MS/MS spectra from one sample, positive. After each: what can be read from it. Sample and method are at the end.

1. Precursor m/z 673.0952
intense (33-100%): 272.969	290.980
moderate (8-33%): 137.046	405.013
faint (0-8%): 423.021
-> Reads as inorganic or metal-containing ion. Estimated probability 0.80. Elutes at 0.4 min.

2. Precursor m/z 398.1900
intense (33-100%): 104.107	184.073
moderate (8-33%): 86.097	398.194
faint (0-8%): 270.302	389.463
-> Small ions: 104.107 C5H14NO+, 86.097 C5H12N+. Commonly read as 104.107 (choline), though other structures fit. Ranked ion formulas (unconfirmed): C16H29N3NaO7+ (score 0.18, explains 83%). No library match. Elutes at 2.1 min.

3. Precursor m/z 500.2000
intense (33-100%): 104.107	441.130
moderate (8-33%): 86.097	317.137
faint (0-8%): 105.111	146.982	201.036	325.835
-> Small ions: 104.107 C5H14NO+, 86.097 C5H12N+. Commonly read as 104.107 (choline), 86.097 (leucine or isoleucine immonium), though other structures fit. Formula: undetermined. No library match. Elutes at 2.9 min.

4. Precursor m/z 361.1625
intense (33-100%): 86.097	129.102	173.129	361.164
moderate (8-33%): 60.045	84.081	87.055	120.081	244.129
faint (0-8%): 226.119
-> Small ions: 173.129 C8H17N2O2+, 129.102 C6H13N2O+, 120.081 C8H10N+, 87.055 C3H7N2O+, 86.097 C5H12N+, 84.081 C5H10N+, 60.045 C2H6NO+. Commonly read as 120.081 (phenylalanine immonium), 86.097 (leucine or isoleucine immonium), 84.081 (lysine or pipecolate immonium), though other structures fit. Ranked ion formulas (unconfirmed): C16H21N6O4+ (score 0.09, explains 90%). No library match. Elutes at 3.1 min.

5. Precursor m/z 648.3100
intense (33-100%): 86.097 [C5H12N+]	104.107 [C5H14NO+]	184.074
moderate (8-33%): 84.081 [C5H10N+]	129.102
faint (0-8%): 121.025	382.752
-> Ion formula probably C28H52NNaO12P+. Another ion of the same compound would help confirm this. Estimated probability 0.81. Elutes at 3.1 min.

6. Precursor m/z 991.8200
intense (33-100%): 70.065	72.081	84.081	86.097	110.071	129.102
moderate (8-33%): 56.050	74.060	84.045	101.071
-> Small ions: 129.102 C6H13N2O+, 110.071 C5H8N3+, 101.071 C4H9N2O+, 86.097 C5H12N+, 84.081 C5H10N+, 84.045 C4H6NO+, 74.060 C3H8NO+, 72.081 C4H10N+, 70.065 C4H8N+, 56.050 C3H6N+. Commonly read as 110.071 (histidine immonium), 86.097 (leucine or isoleucine immonium), 84.081 (lysine or pipecolate immonium), though other structures fit. Formula: undetermined. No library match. Elutes at 3.4 min.

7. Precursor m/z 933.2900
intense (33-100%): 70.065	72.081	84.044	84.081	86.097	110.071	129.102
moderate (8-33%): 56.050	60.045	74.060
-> Small ions: 110.071 C5H8N3+, 86.097 C5H12N+, 84.081 C5H10N+, 84.044 C4H6NO+, 74.060 C3H8NO+, 72.081 C4H10N+, 70.065 C4H8N+, 60.045 C2H6NO+, 56.050 C3H6N+. Commonly read as 110.071 (histidine immonium), 86.097 (leucine or isoleucine immonium), 84.081 (lysine or pipecolate immonium), though other structures fit. Formula: undetermined. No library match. Elutes at 3.5 min.

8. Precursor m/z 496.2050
intense (33-100%): 104.107 [C5H14NO+]	437.134 [C19H27NaO8P+ (loss of C3H9N)]
moderate (8-33%): 86.097 [C5H12N+]	146.982 [C2H5NaO4P+]	313.141
faint (0-8%): 234.220	281.741	308.040
-> Ion formula probably C22H36NNaO8P+. Likely class: Glycerophospholipids. Estimated probability 0.56. Elutes at 3.8 min.
Candidates, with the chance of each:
0.09 CCC=CC=CC(=O)OCC(COP(=O)(O)OCC[N+](C)(C)C)OC(=O)C=CC=CCC as [M+Na]+
0.03 CC(C)=CCc1cc(CCC(=O)OCC(O)COP(=O)([O-])OCC[N+](C)(C)C)ccc1O as [M+Na]+ (in silico)
0.88 none of these

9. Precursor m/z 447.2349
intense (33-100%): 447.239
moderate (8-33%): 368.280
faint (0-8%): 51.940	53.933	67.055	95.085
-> Small ions: 95.085 C7H11+, 67.055 C5H7+. Formula: undetermined. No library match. Elutes at 3.9 min.

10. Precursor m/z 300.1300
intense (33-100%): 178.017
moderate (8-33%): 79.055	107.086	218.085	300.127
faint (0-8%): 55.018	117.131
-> Small ions: 79.055 C6H7+, 55.018 C3H3O+. Formula: undetermined. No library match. Elutes at 4.1 min.

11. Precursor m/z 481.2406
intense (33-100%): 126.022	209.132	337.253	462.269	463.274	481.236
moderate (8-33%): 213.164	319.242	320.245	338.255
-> Formula: undetermined. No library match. Elutes at 4.1 min.

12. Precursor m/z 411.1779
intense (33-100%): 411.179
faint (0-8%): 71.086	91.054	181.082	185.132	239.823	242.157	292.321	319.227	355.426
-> Ion formula probably C22H28NaO6+. This scan alone may not settle the call. Elutes at 4.2 min.

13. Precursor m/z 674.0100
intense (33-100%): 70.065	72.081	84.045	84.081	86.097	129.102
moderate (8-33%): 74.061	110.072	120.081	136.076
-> Small ions: 136.076 C8H10NO+, 129.102 C6H13N2O+, 120.081 C8H10N+, 86.097 C5H12N+, 84.081 C5H10N+, 84.045 C4H6NO+, 74.061 C3H8NO+, 72.081 C4H10N+, 70.065 C4H8N+. Commonly read as 84.081 (lysine or pipecolate immonium), 84.045 (glutamate or glutamine fragment), 70.065 (proline immonium), though other structures fit. Formula: undetermined. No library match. Elutes at 4.6 min.

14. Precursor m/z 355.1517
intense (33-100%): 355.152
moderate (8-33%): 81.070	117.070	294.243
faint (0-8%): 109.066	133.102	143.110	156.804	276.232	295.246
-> Small ions: 133.102 C10H13+, 117.070 C9H9+, 109.066 C7H9O+, 81.070 C6H9+. Formula: undetermined. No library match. Elutes at 4.7 min.

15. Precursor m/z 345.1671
intense (33-100%): 327.157 [C18H24NaO4+ (loss of H2O)]	345.167 [C18H26NaO5+ precursor]
faint (0-8%): 57.071 [C4H9+]	81.070 [C6H9+]	144.013	232.929	250.936	255.861	313.178	316.956
-> [M+Na]+ of C18H26O5; best candidate, uncertain: Zeranol, CC1CCCC(O)CCCCCc2cc(O)cc(O)c2C(=O)O1. Estimated probability 0.55. Elutes at 4.7 min.
Candidates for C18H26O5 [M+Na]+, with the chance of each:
0.55 Zeranol, CC1CCCC(O)CCCCCc2cc(O)cc(O)c2C(=O)O1
0.45 none of these

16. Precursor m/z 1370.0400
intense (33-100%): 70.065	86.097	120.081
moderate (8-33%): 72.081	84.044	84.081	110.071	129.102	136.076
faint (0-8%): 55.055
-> Small ions: 136.076 C8H10NO+, 120.081 C8H10N+, 110.071 C5H8N3+, 86.097 C5H12N+, 84.081 C5H10N+, 84.044 C4H6NO+, 72.081 C4H10N+, 70.065 C4H8N+, 55.055 C4H7+. Commonly read as 136.076 (tyrosine immonium), 120.081 (phenylalanine immonium), 110.071 (histidine immonium), though other structures fit. Formula: undetermined. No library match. Elutes at 4.7 min.

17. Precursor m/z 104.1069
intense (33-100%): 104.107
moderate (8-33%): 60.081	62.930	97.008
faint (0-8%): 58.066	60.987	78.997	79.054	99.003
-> [M]+ of C5H14NO; best candidate, uncertain: Choline, C[N+](C)(C)CCO. Elutes at 4.9 min.

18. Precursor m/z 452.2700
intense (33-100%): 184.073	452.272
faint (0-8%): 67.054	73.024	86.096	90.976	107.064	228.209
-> Small ions: 86.096 C5H12N+, 67.054 C5H7+. Formula: undetermined. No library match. Elutes at 5.0 min.

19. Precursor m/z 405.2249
intense (33-100%): 405.225 [C21H34NaO6+ precursor]
moderate (8-33%): 71.086 [C5H11+]	125.096 [C8H13O+]	286.200
faint (0-8%): 67.055 [C5H7+]	81.070 [C6H9+]	97.102 [C7H13+]	99.080 [C6H11O+]	189.112 [C9H17O4+]	227.128 [C12H19O4+ (loss of C9H15NaO2)]
-> Ion formula probably C21H34NaO6+. This scan alone may not settle the call. Estimated probability 0.78. Elutes at 5.3 min.

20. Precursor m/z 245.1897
intense (33-100%): 161.132 [C12H17+ (loss of C5H8O)]	227.180 [C17H23+ (loss of H2O)]	245.190 [C17H25O+ precursor]
moderate (8-33%): 97.101 [C7H13+ (loss of C10H12O)]	119.086 [C9H11+ (loss of C8H14O)]	125.096 [C8H13O+ (loss of C9H12)]	129.070 [C10H9+ (loss of C7H16O)]	133.101 [C10H13+ (loss of C7H12O)]	171.117 [C13H15+ (loss of C4H10O)]	189.112
-> Tentatively the lipid FA 17:4 (C17H26O2, [M+H-H2O]+). Estimated probability 0.50. Elutes at 5.4 min.

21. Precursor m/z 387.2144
intense (33-100%): 387.214 [C21H32NaO5+ precursor]
moderate (8-33%): 166.060	232.108 [C12H17NaO3+•]	233.114 [C12H18NaO3+ (loss of C9H14O2)]
faint (0-8%): 142.023	153.052 [C6H10NaO3+]	163.073 [C8H12NaO2+]	184.073 [C9H12O4+•]	222.087	297.011
-> Ion formula probably C21H32NaO5+. This scan alone may not settle the call. Estimated probability 0.76. Elutes at 5.7 min.

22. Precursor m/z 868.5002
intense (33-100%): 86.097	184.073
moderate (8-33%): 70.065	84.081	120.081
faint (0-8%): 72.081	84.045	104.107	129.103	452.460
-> Small ions: 129.103 C6H13N2O+, 120.081 C8H10N+, 104.107 C5H14NO+, 86.097 C5H12N+, 84.081 C5H10N+, 84.045 C4H6NO+, 72.081 C4H10N+, 70.065 C4H8N+. Commonly read as 70.065 (proline immonium), though other structures fit. Formula: undetermined. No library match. Elutes at 5.7 min.

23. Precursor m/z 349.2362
intense (33-100%): 349.236 [C21H33O4+ precursor]
moderate (8-33%): 81.070 [C6H9+]
faint (0-8%): 67.055 [C5H7+]	91.054 [C7H7+]	93.070 [C7H9+]	109.065 [C7H9O+]	119.086 [C9H11+]	151.112 [C10H15O+ (loss of C11H18O3)]	229.074	317.209
-> Ion formula probably C21H33O4+. Estimated probability 0.80. Elutes at 5.9 min.

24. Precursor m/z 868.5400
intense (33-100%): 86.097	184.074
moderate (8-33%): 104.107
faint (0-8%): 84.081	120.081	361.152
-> Small ions: 104.107 C5H14NO+, 86.097 C5H12N+. Commonly read as 104.107 (choline), though other structures fit. Formula: undetermined. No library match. Elutes at 6.0 min.

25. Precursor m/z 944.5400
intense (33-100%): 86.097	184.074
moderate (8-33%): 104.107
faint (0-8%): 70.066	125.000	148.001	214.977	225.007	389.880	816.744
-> Small ions: 104.107 C5H14NO+, 86.097 C5H12N+. Commonly read as 104.107 (choline), though other structures fit. Formula: undetermined. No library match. Elutes at 6.0 min.

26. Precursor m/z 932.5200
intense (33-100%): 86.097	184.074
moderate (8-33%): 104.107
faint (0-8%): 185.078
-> Small ions: 104.107 C5H14NO+, 86.097 C5H12N+. Commonly read as 104.107 (choline), though other structures fit. Formula: undetermined. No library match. Elutes at 6.1 min.

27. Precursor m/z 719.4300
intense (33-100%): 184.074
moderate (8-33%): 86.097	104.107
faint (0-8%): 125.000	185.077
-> Ion formula probably C34H66NNaO11P+. What was isolated is the M+1 isotope of that ion. Estimated probability 0.56. Elutes at 6.9 min.

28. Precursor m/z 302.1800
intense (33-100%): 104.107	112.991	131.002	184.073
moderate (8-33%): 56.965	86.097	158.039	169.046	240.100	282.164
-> Small ions: 104.107 C5H14NO+, 86.097 C5H12N+. Commonly read as 104.107 (choline), though other structures fit. Formula: undetermined. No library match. Elutes at 6.9 min.

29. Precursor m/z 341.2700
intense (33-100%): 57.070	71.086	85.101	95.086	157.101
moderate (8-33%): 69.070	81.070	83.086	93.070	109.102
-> Small ions: 109.102 C8H13+, 95.086 C7H11+, 93.070 C7H9+, 85.101 C6H13+, 83.086 C6H11+, 81.070 C6H9+, 71.086 C5H11+, 69.070 C5H9+, 57.070 C4H9+. Ranked ion formulas (unconfirmed): C20H37O4+ (score 0.50, explains 93%); C21H33N4+ (score 0.11, explains 93%). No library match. Elutes at 7.1 min.

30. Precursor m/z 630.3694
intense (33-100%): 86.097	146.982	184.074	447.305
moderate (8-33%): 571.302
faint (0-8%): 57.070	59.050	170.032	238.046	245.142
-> Small ions: 86.097 C5H12N+, 59.050 C3H7O+. Formula: undetermined. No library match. Elutes at 7.1 min.

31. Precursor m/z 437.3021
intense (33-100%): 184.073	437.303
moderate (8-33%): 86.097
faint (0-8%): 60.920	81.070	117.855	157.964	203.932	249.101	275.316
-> Small ions: 86.097 C5H12N+, 81.070 C6H9+. Formula: undetermined. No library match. Elutes at 7.2 min.

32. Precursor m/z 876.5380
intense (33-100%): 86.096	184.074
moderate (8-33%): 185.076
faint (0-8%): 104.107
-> Small ions: 104.107 C5H14NO+, 86.096 C5H12N+. Formula: undetermined. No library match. Elutes at 7.5 min.

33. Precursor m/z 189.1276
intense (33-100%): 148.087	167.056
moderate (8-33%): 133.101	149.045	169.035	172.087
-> The ion is C13H17O+. This scan alone may not settle the call. Elutes at 7.6 min.

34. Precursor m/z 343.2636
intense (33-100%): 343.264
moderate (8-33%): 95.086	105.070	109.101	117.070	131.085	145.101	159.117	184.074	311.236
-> Ranked ion formulas (unconfirmed): C23H35O2+ (score 0.65, explains 77%). If C23H35O2+: peaks explained: 159.117 C12H15+, 145.101 C11H13+, 131.085 C10H11+, 117.070 C9H9+, 109.101 C8H13+, 105.070 C8H9+, 95.086 C7H11+. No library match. Elutes at 7.6 min.

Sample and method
Organism or sample type: Mus musculus
Acquired on: Q Exactive
Study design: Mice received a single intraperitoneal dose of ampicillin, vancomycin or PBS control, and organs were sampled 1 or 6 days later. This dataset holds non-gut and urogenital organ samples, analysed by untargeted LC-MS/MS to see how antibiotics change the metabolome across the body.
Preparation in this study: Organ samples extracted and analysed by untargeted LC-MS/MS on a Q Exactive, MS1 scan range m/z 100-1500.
Sample: sex: female; material: heart
Data set: ABX 3D Mouse Plates 22-28
